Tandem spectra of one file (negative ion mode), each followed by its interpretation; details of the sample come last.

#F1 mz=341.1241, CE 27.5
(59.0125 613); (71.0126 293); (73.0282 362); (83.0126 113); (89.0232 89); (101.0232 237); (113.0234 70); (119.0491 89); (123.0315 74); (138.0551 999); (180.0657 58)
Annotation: Ion formula probably C16H21O8-. This spectrum alone may not be enough to confirm it.

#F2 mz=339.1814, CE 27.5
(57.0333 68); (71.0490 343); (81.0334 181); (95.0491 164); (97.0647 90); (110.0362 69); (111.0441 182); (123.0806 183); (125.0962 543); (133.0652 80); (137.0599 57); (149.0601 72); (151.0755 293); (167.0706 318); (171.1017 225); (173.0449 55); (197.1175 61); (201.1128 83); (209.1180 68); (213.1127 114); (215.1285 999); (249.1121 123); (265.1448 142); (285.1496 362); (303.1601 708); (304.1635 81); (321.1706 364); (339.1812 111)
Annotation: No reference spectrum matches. No confident formula. Precursor loses H2O to 321.1706, 2 H2O to 303.1601, 3 H2O to 285.1496. Low-mass fragments fit 110.0362 C4H4N3O-.

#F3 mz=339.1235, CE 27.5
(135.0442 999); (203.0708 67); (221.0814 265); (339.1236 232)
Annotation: C20H19O5-; most likely C20H20O5 as [M-H]-. No structure assigned.

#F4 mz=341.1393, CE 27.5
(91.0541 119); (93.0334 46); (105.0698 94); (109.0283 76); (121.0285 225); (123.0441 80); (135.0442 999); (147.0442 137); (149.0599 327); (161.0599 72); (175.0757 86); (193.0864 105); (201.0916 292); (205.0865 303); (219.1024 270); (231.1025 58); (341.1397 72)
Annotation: C20H21O5-; most likely C20H22O5 as [M-H]-. No structure assigned.

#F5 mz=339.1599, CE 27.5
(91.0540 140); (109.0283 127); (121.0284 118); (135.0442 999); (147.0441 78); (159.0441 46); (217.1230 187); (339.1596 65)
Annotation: C21H23O4-; most likely C21H24O4 as [M-H]-. No structure assigned.

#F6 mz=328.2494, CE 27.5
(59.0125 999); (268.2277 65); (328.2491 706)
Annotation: C18H34NO4-; most likely C18H35NO4 as [M-H]-. No structure assigned.

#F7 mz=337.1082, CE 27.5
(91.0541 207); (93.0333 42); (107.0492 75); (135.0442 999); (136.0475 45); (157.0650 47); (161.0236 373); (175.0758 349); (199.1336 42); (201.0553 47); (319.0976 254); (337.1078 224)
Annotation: Ion formula C20H17O5-; adduct and structure open.

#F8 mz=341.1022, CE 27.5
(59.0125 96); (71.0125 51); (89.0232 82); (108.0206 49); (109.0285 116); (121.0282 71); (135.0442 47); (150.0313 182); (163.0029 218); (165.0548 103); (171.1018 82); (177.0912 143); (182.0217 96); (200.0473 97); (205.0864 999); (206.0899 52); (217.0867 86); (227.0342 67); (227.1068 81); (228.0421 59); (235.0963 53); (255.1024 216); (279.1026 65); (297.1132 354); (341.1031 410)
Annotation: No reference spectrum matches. Formula candidates: C14H18ClN4O4- (score 0.12, explains 100%). Precursor loses CO2 to 297.1132, C3H2O3 to 255.1024. Low-mass fragments fit 150.0313 C6H4N3O2-.

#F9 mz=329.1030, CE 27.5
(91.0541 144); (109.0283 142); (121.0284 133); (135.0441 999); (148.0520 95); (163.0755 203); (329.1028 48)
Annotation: C18H17O6-; most likely C18H18O6 as [M-H]-. No structure assigned.

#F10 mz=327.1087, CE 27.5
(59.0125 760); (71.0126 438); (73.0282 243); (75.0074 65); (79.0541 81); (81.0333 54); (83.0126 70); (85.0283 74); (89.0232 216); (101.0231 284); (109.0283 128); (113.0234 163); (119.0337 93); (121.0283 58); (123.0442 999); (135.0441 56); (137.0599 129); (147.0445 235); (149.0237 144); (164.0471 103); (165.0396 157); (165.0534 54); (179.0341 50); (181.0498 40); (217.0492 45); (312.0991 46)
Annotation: C15H19O8-; most likely C15H20O8 as [M-H]-. No structure assigned.

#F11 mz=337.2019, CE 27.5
(57.0333 44); (59.0126 97); (95.0493 44); (96.9588 84); (107.0492 65); (119.0493 51); (121.0649 354); (123.0803 50); (134.0365 99); (139.1118 85); (147.0441 55); (149.0599 290); (161.0602 199) [C10H9O2-]; (175.0756 63); (187.0760 49); (199.1335 331) [C11H19O3-]; (201.0916 576); (213.1124 105); (223.1329 57); (243.1752 243) [C17H23O- loss of C2H6O4]; (261.1871 45) [C17H25O2- loss of C2H4O3]; (263.1651 51) [C16H23O3- loss of C3H6O2]; (269.1551 127) [C18H21O2- loss of CH8O3]; (287.1652 870) [C18H23O3- loss of CH6O2]; (288.1700 89); (305.1759 999) [C18H25O4- loss of CH4O]; (306.1795 96); (337.2024 360) [precursor]
Annotation: C19H29O5-; most likely C19H30O5 as [M-H]-. No structure assigned. (p = 0.84).

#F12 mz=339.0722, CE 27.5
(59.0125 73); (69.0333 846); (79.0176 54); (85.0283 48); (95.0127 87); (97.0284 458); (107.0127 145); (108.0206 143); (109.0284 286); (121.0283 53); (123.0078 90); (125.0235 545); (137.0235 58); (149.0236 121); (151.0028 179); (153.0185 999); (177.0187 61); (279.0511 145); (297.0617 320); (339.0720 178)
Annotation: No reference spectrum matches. No confident formula. Precursor loses C2H2O to 297.0617, C2H4O2 to 279.0511. Low-mass fragments fit 108.0206 C4H2N3O-.

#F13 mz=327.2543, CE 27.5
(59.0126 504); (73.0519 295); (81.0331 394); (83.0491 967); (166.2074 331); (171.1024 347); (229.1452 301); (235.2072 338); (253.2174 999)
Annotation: Ion formula probably C19H35O4-.

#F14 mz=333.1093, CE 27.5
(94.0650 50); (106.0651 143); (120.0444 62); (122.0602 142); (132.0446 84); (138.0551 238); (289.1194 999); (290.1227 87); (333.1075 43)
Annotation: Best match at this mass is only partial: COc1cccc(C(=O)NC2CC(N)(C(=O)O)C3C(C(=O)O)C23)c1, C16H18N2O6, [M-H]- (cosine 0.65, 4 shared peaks). No confident formula. Precursor loses CO2 to 289.1194.

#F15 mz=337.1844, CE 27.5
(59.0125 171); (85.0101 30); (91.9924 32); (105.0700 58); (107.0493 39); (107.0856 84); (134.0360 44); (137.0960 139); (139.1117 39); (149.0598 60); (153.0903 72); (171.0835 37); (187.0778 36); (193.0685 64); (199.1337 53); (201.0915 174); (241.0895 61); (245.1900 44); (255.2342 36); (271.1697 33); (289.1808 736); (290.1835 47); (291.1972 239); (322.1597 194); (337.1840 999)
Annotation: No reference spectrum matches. Formula candidates: C19H29O3S- (score 0.11, explains 26%). Precursor loses CH4S to 289.1808.

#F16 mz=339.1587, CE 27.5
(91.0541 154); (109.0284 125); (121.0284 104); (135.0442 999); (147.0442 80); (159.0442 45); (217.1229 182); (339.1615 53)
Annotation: C21H23O4-; most likely C21H24O4 as [M-H]-. No structure assigned.

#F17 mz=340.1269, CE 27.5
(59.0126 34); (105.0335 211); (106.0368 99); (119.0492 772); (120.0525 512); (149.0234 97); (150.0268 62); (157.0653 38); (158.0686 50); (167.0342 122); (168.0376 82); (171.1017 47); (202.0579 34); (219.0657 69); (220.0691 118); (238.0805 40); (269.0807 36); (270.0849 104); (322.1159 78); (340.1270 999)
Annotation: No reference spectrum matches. No confident formula. Precursor loses H2O to 322.1159.

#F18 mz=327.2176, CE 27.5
(57.0333 95); (113.0960 195); (125.0959 81); (127.1120 145); (137.0961 30); (151.1119 37); (155.1068 46); (165.0913 33); (171.1017 97); (195.1018 39); (199.0975 34) [C10H15O4-]; (201.1127 733) [C10H17O4-]; (202.1160 41); (213.1127 519) [C11H17O4-]; (291.1962 97) [C18H27O3- loss of 2 H2O]; (309.2071 187) [C18H29O4- loss of H2O]; (327.2176 999) [precursor]
Annotation: Ion formula probably C18H31O5-. This spectrum alone may not be enough to confirm it. (p = 0.67).

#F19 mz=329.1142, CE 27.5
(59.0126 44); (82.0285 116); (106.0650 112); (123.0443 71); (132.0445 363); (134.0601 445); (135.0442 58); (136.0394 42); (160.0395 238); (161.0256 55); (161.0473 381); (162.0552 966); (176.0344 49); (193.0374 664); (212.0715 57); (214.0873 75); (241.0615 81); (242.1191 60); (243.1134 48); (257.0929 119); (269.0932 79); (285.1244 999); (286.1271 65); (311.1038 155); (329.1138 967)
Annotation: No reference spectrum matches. No confident formula. Precursor loses H2O to 311.1038, CO2 to 285.1244.

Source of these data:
Study organism: Morus alba
Instrument: Q Exactive
Title: Reference metabolome of Morus alba, several tissues, redundant spectra removed
